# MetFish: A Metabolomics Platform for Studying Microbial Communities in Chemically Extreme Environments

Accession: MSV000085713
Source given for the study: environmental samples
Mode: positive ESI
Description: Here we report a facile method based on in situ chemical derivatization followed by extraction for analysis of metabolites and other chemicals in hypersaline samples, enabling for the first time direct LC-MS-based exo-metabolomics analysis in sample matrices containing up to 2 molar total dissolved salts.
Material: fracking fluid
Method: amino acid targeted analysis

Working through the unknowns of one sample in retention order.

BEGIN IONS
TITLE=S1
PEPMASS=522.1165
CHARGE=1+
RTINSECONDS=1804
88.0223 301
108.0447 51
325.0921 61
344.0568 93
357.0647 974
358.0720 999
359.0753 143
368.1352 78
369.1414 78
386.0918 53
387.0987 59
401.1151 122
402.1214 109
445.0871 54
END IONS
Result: Ranked ion formulas (unconfirmed): C20H25N3NaO10S+ (100% of fragment height).

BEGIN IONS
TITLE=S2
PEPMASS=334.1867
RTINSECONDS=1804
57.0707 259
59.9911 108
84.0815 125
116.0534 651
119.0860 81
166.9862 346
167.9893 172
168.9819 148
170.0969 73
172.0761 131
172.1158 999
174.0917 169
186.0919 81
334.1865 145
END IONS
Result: Best ion formula, uncertain: C16H32NO2S2+. Estimated probability 0.51.
Fragment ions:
57.0707 = C4H9+
59.9911 = CH2NS+
84.0815 = C5H10N+
116.0534 = C5H10NS+
119.0860 = C9H11+
172.1158 = C9H18NS+
334.1865 = C16H32NO2S2+ precursor

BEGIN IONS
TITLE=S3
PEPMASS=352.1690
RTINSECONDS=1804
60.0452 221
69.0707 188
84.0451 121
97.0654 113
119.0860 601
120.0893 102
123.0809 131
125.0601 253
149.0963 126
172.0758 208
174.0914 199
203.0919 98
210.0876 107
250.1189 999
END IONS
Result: Ranked ion formulas (unconfirmed): C17H26N3O3S+ (87% of fragment height). By mass alone: 125.0601 C7H9O2+, 123.0809 C8H11O+, 119.0860 C9H11+, 97.0654 C6H9O+, 84.0451 C4H6NO+, 69.0707 C5H9+, 60.0452 C2H6NO+.
